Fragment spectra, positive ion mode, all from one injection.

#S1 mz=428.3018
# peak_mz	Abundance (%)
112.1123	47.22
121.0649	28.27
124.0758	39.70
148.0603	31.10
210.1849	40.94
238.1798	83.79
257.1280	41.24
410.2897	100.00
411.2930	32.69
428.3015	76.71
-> Formula candidates: C23H42NO6+ (85% of fragment height). Top candidate: [M+H]+ of C23H41NO6. Assuming C23H42NO6+: assigned ions: 410.2897 C23H40NO5+, 238.1798 C14H24NO2+, 210.1849 C13H24NO+, 148.0603 C5H10NO4+, 124.0758 C7H10NO+, 121.0649 C8H9O+, 112.1123 C7H14N+. Eluted at 3.9 min.

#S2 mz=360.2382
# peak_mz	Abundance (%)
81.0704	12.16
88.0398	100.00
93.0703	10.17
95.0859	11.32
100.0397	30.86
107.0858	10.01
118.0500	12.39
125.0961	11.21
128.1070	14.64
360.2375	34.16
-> Formula candidates: C18H34NO6+ (100% of fragment height). Assuming C18H34NO6+: fragment formulas: 128.1070 C7H14NO+, 118.0500 C4H8NO3+, 107.0858 C8H11+, 100.0397 C4H6NO2+, 95.0859 C7H11+, 93.0703 C7H9+, 88.0398 C3H6NO2+, 81.0704 C6H9+. Eluted at 3.9 min.

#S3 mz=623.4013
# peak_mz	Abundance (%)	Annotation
110.0715	100.00	C5H8N3+
156.0767	61.43	C6H10N3O2+
224.0663	16.11	C9H10N3O4+
265.1658	9.72
277.2159	15.12	C18H29O2+
311.1709	67.19
312.1739	13.45
468.3069	8.29	C24H42N3O6+
605.3906	7.66	C32H53N4O7+ loss of H2O
623.4005	22.08	precursor
-> Tentative composition C32H55N4O8+. (p = 0.50). Eluted at 3.9 min.

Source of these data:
Species named by the depositors: Homo sapiens
MS platform: Q Exactive
Preparation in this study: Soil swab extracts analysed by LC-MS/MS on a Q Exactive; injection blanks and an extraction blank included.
Run details: material: soil beneath corpse left hip; treatment: corpse decomposition; health: post rupture; time: 14 days since placement; setting: pine forest
Dataset: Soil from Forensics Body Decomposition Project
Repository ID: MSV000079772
